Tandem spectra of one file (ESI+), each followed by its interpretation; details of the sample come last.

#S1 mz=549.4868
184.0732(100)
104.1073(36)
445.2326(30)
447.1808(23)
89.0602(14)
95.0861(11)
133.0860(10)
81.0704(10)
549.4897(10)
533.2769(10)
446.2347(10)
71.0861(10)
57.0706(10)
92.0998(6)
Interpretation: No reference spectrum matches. Formula: undetermined. Fragments with one fitting formula: 133.0860 C6H13O3+, 104.1073 C5H14NO+, 95.0861 C7H11+, 89.0602 C4H9O2+, 81.0704 C6H9+, 71.0861 C5H11+, 57.0706 C4H9+. Observed at 14.8 min.

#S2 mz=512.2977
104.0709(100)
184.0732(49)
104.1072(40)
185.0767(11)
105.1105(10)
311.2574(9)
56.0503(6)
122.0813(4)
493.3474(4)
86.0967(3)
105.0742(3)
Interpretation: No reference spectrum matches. Formula: undetermined. Fragments with one fitting formula: 104.1072 C5H14NO+, 104.0709 C4H10NO2+, 56.0503 C3H6N+. Observed at 14.0 min.

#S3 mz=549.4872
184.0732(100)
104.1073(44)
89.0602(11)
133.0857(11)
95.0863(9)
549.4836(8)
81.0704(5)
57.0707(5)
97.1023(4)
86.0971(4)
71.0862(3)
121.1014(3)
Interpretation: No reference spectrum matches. Formula: undetermined. Fragments with one fitting formula: 104.1073 C5H14NO+, 95.0863 C7H11+, 89.0602 C4H9O2+. Observed at 14.3 min.

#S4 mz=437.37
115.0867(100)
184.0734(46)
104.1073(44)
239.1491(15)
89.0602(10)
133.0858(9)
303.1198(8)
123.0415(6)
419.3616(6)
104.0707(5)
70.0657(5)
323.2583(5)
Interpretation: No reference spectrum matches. Formula: undetermined. Fragments with one fitting formula: 115.0867 C5H11N2O+, 104.1073 C5H14NO+, 104.0707 C4H10NO2+, 89.0602 C4H9O2+, 70.0657 C4H8N+. Observed at 14.5 min.

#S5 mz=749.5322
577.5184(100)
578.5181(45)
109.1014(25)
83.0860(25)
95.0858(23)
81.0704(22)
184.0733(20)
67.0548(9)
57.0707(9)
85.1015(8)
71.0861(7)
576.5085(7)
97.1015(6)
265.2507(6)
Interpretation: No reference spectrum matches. Formula: undetermined. Fragments with one fitting formula: 109.1014 C8H13+, 97.1015 C7H13+, 95.0858 C7H11+, 85.1015 C6H13+, 83.0860 C6H11+, 81.0704 C6H9+, 71.0861 C5H11+, 67.0548 C5H7+, 57.0707 C4H9+. Observed at 14.2 min.

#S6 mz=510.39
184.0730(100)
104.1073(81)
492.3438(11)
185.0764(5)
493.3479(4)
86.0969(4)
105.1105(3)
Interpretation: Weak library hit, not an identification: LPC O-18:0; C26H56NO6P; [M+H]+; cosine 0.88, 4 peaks. Formula: undetermined. Fragments with one fitting formula: 104.1073 C5H14NO+. Observed at 14.1 min.

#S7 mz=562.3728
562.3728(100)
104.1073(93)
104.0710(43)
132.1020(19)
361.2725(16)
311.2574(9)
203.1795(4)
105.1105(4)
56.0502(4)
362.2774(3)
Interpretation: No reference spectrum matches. Formula: undetermined. Fragments with one fitting formula: 132.1020 C6H14NO2+, 104.1073 C5H14NO+, 104.0710 C4H10NO2+. Observed at 14.4 min.

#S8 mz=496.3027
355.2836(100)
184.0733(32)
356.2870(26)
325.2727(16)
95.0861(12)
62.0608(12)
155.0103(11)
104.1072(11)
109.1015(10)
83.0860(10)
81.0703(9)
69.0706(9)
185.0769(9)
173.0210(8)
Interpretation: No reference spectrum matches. Formula: undetermined. Fragments with one fitting formula: 109.1015 C8H13+, 104.1072 C5H14NO+, 95.0861 C7H11+, 83.0860 C6H11+, 81.0703 C6H9+, 69.0706 C5H9+, 62.0608 C2H8NO+. Observed at 14.7 min.

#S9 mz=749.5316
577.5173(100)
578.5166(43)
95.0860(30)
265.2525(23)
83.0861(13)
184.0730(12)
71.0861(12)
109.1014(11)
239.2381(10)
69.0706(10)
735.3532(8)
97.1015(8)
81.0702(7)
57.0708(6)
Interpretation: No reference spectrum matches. Formula: undetermined. Fragments with one fitting formula: 109.1014 C8H13+, 97.1015 C7H13+, 95.0860 C7H11+, 83.0861 C6H11+, 81.0702 C6H9+, 71.0861 C5H11+, 69.0706 C5H9+. Observed at 13.8 min.

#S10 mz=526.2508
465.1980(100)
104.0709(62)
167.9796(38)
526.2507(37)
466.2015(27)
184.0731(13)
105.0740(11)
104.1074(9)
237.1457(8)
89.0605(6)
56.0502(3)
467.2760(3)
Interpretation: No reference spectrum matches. Formula: undetermined. Fragments with one fitting formula: 104.1074 C5H14NO+, 104.0709 C4H10NO2+, 89.0605 C4H9O2+. Observed at 13.9 min.

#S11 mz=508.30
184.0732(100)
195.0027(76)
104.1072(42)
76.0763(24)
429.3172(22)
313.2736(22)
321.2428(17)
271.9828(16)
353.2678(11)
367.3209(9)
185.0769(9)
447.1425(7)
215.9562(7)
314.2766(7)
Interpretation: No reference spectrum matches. Formula: undetermined. Fragments with one fitting formula: 104.1072 C5H14NO+, 76.0763 C3H10NO+. Observed at 14.3 min.

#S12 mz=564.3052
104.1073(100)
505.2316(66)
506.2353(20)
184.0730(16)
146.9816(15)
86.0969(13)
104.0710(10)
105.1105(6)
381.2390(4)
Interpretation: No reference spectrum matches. Formula: undetermined. Fragments with one fitting formula: 104.1073 C5H14NO+, 104.0710 C4H10NO2+, 86.0969 C5H12N+. Observed at 14.4 min.

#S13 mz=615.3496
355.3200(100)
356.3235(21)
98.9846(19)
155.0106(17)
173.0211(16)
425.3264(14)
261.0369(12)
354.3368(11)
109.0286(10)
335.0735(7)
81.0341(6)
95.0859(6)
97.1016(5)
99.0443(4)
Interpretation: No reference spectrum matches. Formula: undetermined. Fragments with one fitting formula: 109.0286 C6H5O2+, 95.0859 C7H11+, 81.0341 C5H5O+. Observed at 14.0 min.

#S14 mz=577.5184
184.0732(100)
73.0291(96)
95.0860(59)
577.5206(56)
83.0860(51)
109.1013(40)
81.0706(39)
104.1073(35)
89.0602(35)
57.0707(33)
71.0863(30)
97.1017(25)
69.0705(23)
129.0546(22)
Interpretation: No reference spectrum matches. Formula: undetermined. Fragments with one fitting formula: 109.1013 C8H13+, 104.1073 C5H14NO+, 97.1017 C7H13+, 95.0860 C7H11+, 89.0602 C4H9O2+, 83.0860 C6H11+, 81.0706 C6H9+, 73.0291 C3H5O2+, 71.0863 C5H11+, 69.0705 C5H9+, 57.0707 C4H9+. Observed at 14.5 min.

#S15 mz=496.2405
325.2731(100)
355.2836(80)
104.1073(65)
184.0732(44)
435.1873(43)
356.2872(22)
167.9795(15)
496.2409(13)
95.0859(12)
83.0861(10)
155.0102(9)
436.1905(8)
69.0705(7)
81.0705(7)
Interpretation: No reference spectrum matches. Formula: undetermined. Fragments with one fitting formula: 104.1073 C5H14NO+, 95.0859 C7H11+, 83.0861 C6H11+, 81.0705 C6H9+, 69.0705 C5H9+. Observed at 14.3 min.

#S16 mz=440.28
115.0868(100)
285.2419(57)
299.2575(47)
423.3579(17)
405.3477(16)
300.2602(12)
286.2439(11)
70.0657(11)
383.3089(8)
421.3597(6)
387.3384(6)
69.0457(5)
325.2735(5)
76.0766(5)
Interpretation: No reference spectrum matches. Formula: undetermined. Fragments with one fitting formula: 115.0868 C5H11N2O+, 70.0657 C4H8N+. Observed at 13.8 min.

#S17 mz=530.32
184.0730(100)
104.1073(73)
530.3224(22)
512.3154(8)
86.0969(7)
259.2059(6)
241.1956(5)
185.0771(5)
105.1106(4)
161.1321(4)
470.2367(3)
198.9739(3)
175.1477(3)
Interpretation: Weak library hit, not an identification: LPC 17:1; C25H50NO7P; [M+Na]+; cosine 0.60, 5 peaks. Formula: undetermined. Fragments with one fitting formula: 104.1073 C5H14NO+, 86.0969 C5H12N+. Observed at 14.5 min.

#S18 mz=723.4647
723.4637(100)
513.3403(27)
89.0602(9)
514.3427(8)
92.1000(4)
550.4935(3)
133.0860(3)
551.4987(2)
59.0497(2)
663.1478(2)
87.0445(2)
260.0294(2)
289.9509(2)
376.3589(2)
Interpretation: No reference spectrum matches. Formula: undetermined. Fragments with one fitting formula: 133.0860 C6H13O3+, 89.0602 C4H9O2+, 87.0445 C4H7O2+, 59.0497 C3H7O+. Observed at 14.2 min.

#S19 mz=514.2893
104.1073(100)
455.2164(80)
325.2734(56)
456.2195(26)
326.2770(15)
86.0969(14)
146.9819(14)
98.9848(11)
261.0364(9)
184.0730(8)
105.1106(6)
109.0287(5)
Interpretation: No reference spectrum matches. Formula: undetermined. Fragments with one fitting formula: 104.1073 C5H14NO+, 86.0969 C5H12N+. Observed at 13.8 min.

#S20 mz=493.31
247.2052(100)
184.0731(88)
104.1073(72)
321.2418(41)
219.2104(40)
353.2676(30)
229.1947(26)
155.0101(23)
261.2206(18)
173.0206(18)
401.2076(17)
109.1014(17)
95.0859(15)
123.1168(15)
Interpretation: Tentative composition C24H47NO7P+. The selected precursor is its M+1 isotope peak. (p = 0.78). Observed at 13.9 min.

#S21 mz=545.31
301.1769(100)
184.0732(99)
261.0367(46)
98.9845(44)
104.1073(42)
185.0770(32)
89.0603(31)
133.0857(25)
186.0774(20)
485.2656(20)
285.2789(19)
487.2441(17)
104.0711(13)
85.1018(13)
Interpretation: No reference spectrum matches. Formula: undetermined. Fragments with one fitting formula: 104.1073 C5H14NO+, 104.0711 C4H10NO2+, 89.0603 C4H9O2+, 85.1018 C6H13+. Observed at 14.3 min.

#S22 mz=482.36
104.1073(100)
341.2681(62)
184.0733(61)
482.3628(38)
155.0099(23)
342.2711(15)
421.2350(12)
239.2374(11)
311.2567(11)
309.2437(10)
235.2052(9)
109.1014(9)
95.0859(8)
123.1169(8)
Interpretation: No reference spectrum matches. Formula: undetermined. Fragments with one fitting formula: 123.1169 C9H15+, 109.1014 C8H13+, 104.1073 C5H14NO+, 95.0859 C7H11+. Observed at 14.1 min.

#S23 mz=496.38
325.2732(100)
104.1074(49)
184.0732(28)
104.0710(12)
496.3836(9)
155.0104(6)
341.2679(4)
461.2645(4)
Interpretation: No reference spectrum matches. Formula: undetermined. Fragments with one fitting formula: 104.1074 C5H14NO+, 104.0710 C4H10NO2+. Observed at 14.1 min.

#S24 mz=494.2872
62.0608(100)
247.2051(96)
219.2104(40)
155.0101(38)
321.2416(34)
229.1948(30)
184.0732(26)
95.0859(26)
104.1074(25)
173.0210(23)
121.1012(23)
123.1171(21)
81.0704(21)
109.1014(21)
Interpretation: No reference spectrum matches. Formula: undetermined. Fragments with one fitting formula: 123.1171 C9H15+, 121.1012 C9H13+, 109.1014 C8H13+, 104.1074 C5H14NO+, 95.0859 C7H11+, 81.0704 C6H9+, 62.0608 C2H8NO+. Observed at 13.9 min.

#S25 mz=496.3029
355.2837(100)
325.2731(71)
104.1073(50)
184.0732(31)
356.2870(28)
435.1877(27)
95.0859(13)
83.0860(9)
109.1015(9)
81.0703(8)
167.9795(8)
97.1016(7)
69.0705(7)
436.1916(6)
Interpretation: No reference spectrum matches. Formula: undetermined. Fragments with one fitting formula: 109.1015 C8H13+, 104.1073 C5H14NO+, 97.1016 C7H13+, 95.0859 C7H11+, 83.0860 C6H11+, 81.0703 C6H9+, 69.0705 C5H9+. Observed at 14.4 min.

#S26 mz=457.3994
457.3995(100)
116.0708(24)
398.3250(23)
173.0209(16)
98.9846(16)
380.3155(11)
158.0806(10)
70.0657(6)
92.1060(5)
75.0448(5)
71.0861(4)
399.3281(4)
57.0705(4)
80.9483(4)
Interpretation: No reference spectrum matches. Formula: undetermined. Fragments with one fitting formula: 116.0708 C5H10NO2+, 75.0448 C3H7O2+, 71.0861 C5H11+, 70.0657 C4H8N+, 57.0705 C4H9+. Observed at 13.7 min.

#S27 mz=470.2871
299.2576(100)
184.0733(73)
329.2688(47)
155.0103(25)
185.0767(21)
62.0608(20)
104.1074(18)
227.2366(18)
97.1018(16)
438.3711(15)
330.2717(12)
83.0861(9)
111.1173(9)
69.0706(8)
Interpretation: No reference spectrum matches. Formula: undetermined. Fragments with one fitting formula: 111.1173 C8H15+, 104.1074 C5H14NO+, 97.1018 C7H13+, 83.0861 C6H11+, 69.0706 C5H9+, 62.0608 C2H8NO+. Observed at 14.1 min.

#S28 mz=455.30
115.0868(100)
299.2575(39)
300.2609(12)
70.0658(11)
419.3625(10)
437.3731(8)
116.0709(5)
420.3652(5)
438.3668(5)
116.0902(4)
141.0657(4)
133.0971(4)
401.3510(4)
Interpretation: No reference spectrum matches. Formula: undetermined. Fragments with one fitting formula: 115.0868 C5H11N2O+, 70.0658 C4H8N+. Observed at 14.6 min.

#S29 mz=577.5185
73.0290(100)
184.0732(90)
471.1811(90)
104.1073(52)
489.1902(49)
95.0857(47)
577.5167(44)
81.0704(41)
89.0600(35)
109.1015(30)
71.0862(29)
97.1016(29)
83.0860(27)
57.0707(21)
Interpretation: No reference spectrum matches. Formula: undetermined. Fragments with one fitting formula: 109.1015 C8H13+, 104.1073 C5H14NO+, 97.1016 C7H13+, 95.0857 C7H11+, 89.0600 C4H9O2+, 83.0860 C6H11+, 81.0704 C6H9+, 73.0290 C3H5O2+, 71.0862 C5H11+, 57.0707 C4H9+. Observed at 13.9 min.

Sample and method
Organism: Theonella swinhoei
Mass spectrometer: Q Exactive
Preparation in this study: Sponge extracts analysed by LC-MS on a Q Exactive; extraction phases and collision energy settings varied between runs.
Study: Theonella swinhoei (white chemotype)
